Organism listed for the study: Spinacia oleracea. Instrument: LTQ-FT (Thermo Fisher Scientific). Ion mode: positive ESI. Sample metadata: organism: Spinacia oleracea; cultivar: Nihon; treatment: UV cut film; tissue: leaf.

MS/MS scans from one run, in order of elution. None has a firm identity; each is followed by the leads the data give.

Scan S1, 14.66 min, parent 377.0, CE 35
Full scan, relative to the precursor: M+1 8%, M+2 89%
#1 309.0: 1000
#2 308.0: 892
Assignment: Reads as inorganic or metal-containing ion. A better scan would help confirm this.

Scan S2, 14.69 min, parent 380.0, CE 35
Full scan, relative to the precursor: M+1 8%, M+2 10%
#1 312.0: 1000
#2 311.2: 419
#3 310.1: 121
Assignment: Reads as inorganic or metal-containing ion. A better scan would help confirm this.

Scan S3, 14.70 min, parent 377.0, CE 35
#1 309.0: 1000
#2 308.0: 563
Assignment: Reads as inorganic or metal-containing ion. A better scan would help confirm this.

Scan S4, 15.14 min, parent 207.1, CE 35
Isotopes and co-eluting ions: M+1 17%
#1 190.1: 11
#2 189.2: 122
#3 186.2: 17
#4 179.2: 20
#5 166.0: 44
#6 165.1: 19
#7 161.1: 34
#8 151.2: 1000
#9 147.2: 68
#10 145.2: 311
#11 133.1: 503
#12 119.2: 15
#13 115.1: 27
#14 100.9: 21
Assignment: Ion formula probably C11H15N2O2+. Another ion of the same compound would help confirm this.

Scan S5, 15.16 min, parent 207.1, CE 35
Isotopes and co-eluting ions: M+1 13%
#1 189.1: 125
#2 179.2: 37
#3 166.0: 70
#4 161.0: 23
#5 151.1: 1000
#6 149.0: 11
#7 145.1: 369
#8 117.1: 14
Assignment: Ion formula probably C11H15N2O2+. Another ion of the same compound would help confirm this.

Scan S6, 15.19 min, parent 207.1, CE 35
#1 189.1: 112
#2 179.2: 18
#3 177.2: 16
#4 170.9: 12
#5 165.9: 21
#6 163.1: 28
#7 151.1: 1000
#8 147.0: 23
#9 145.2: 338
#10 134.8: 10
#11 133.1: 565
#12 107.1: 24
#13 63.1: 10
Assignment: Ion formula probably C11H15N2O2+. Another ion of the same compound would help confirm this. The spectrum may be mixed.

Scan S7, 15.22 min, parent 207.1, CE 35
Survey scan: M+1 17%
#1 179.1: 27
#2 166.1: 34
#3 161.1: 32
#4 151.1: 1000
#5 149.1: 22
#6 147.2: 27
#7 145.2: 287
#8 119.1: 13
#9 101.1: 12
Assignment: Ion formula probably C11H15N2O2+. Another ion of the same compound would help confirm this.

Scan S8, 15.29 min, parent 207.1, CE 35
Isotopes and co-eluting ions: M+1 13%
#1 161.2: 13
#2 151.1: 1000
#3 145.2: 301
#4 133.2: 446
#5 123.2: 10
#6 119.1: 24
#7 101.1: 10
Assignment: Ion formula probably C11H15N2O2+. Another ion of the same compound would help confirm this.

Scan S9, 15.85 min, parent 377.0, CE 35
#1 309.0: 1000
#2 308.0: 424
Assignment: Reads as inorganic or metal-containing ion. A better scan would help confirm this.

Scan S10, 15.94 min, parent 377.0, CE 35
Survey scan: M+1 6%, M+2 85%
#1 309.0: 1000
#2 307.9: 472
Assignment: Reads as inorganic or metal-containing ion. A better scan would help confirm this.

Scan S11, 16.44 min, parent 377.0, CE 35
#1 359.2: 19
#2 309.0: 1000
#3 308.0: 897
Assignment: Reads as inorganic or metal-containing ion. A better scan would help confirm this.

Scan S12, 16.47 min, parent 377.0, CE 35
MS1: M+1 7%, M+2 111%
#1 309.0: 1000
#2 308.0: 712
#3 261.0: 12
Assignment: Reads as inorganic or metal-containing ion. A better scan would help confirm this.

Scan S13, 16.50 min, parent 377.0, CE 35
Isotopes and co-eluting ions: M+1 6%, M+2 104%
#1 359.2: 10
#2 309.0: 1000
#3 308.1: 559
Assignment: Reads as inorganic or metal-containing ion. A better scan would help confirm this.

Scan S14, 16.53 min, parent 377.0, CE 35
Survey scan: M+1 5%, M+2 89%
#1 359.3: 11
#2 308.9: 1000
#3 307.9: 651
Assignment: Reads as inorganic or metal-containing ion. A better scan would help confirm this.

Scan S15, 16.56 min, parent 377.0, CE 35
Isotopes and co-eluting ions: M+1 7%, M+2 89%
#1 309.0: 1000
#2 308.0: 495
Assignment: Reads as inorganic or metal-containing ion. A better scan would help confirm this.

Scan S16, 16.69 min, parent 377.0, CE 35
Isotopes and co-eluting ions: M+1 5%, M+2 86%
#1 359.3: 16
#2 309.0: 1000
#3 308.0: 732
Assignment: Reads as inorganic or metal-containing ion. A better scan would help confirm this.

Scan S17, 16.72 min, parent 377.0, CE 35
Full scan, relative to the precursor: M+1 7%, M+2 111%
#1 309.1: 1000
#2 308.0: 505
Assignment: Reads as inorganic or metal-containing ion. A better scan would help confirm this.

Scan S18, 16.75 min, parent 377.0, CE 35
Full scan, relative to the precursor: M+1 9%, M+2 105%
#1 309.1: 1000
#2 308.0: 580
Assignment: Reads as inorganic or metal-containing ion. A better scan would help confirm this.

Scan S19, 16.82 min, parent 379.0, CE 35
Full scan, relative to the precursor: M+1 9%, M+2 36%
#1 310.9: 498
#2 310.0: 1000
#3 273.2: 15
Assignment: Reads as inorganic or metal-containing ion. A better scan would help confirm this.

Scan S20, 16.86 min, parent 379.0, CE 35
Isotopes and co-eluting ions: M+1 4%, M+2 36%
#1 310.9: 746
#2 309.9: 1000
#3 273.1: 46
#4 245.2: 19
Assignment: Reads as inorganic or metal-containing ion. A better scan would help confirm this.

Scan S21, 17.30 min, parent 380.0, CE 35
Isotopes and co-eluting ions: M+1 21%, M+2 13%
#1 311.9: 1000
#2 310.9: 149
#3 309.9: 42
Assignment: Reads as inorganic or metal-containing ion. A better scan would help confirm this.

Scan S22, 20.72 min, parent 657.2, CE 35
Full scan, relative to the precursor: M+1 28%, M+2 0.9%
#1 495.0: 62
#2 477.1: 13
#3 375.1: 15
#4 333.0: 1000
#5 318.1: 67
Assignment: Tentatively Patuletin 3-gentiobioside, COc1c(O)cc2oc(-c3ccc(O)c(O)c3)c(OC3OC(COC4OC(CO)C(O)C(O)C4O)C(O)C(O)C3O)c(=O)c2c1O or a related isomer (C28H32O18, [M+H]+). A better scan would help confirm this.
Chance of each structure for C28H32O18 [M+H]+: Patuletin 3-gentiobioside, COc1c(O)cc2oc(-c3ccc(O)c(O)c3)c(OC3OC(COC4OC(CO)C(O)C(O)C4O)C(O)C(O)C3O)c(=O)c2c1O 0.24 | not listed 0.76
